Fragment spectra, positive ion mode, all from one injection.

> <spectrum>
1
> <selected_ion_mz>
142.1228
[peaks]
Peak: 55.0746, Intensity: 25
Peak: 70.0654, Intensity: 100 (C4H8N+ loss of C4H8O)
Peak: 142.1228, Intensity: 33 (C8H16NO+ (precursor))
END
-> The ion is C8H16NO+. This scan alone may not settle the call. RT = 0.3 min Energy setting: 30.

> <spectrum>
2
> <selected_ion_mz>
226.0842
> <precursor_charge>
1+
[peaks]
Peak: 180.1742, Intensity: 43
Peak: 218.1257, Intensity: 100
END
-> The ion is C9H17KNO3+. Another ion of the same compound would help confirm this. RT = 0.3 min Energy setting: 30.

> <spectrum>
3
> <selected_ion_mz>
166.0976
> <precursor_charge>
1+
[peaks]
Peak: 120.0810, Intensity: 14
Peak: 124.0871, Intensity: 100 (C6H10N3+ loss of C2H2O)
Peak: 125.0714, Intensity: 8 (C6H9N2O+ loss of C2H3N)
Peak: 166.0979, Intensity: 46 (C8H12N3O+ (precursor))
END
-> Likely formula C8H11N3O ([M+H]+, ion C8H12N3O+). RT = 0.3 min Energy setting: 30.

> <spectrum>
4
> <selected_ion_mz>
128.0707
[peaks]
Peak: 82.0651, Intensity: 84 (C5H8N+ loss of CH2O2)
Peak: 83.0859, Intensity: 31
Peak: 86.0602, Intensity: 23 (C4H8NO+ loss of C2H2O)
Peak: 128.0705, Intensity: 100 (C6H10NO2+ (precursor))
END
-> Likely formula C6H9NO2 ([M+H]+, ion C6H10NO2+). Likely class: Carboxylic acids and derivatives. RT = 0.3 min Energy setting: 30.
Ranked candidates for C6H9NO2 [M+H]+: 2,3,4,5-tetrahydropyridine-2-carboxylic acid, O=C(O)C1CCCC=N1, p=0.07; 4-Methylene-proline, C=C1CNC(C(=O)O)C1, p=0.04; something else, p=0.89

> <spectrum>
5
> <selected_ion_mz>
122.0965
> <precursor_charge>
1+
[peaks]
Peak: 60.9869, Intensity: 1
Peak: 79.0542, Intensity: 1 (C6H7+ loss of C2H5N)
Peak: 94.0651, Intensity: 1 (C6H8N+ loss of C2H4)
Peak: 107.0729, Intensity: 1 (C7H9N+•)
Peak: 122.0966, Intensity: 100 (C8H12N+ (precursor))
END
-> Likely formula C8H11N ([M+H]+, ion C8H12N+). RT = 0.3 min Energy setting: 30.
Ranked candidates for C8H11N [M+H]+: 5-Ethyl-2-methylpyridine, CCc1ccc(C)nc1, p=0.34; 3,5-Xylidine, Cc1cc(C)cc(N)c1, p=0.09; 2,4,6-Trimethylpyridine, Cc1cc(C)nc(C)c1, p=0.06; something else, p=0.51

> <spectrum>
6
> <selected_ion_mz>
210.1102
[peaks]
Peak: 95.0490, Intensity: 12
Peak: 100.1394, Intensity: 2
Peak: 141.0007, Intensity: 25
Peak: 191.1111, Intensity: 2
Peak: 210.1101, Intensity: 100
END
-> The ion is C9H17NNaO3+. Another ion of the same compound would help confirm this. RT = 0.3 min Energy setting: 30.

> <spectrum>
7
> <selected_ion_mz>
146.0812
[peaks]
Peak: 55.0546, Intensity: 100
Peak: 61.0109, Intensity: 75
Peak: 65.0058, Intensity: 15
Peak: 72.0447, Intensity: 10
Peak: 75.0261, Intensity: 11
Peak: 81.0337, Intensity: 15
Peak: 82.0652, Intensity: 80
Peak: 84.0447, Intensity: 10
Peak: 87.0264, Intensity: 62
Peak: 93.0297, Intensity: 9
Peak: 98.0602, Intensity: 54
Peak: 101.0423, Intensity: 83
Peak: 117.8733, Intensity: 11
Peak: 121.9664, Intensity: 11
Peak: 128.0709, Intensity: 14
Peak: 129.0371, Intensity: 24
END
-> Tentatively N-Isobutyrylglycine, CC(C)C(=O)NCC(=O)O or a related isomer (C6H11NO3, [M+H]+). The spectrum may be mixed. RT = 0.3 min Energy setting: 30.

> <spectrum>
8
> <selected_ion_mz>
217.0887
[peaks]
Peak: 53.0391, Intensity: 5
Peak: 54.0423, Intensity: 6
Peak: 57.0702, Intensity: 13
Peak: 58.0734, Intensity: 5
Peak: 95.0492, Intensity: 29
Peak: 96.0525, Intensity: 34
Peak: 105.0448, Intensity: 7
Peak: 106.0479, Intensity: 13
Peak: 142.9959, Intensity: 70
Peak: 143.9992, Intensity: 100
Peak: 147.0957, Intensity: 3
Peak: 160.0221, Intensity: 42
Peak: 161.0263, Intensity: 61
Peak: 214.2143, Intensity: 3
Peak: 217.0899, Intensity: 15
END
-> Probably not a sample metabolite as such: magnesium adduct ion, MgC4H16N3O4Na+. RT = 0.3 min Energy setting: 30.

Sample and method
Sample origin: Arabidopsis thaliana
Mass spectrometer: Thermo Q Exactive HF hybrid Orbitrap
Method: HILIC amide, positive mode
Material: plant tissue
Data set: Arabidopsis Nit1 knockout metabolomics
Accession: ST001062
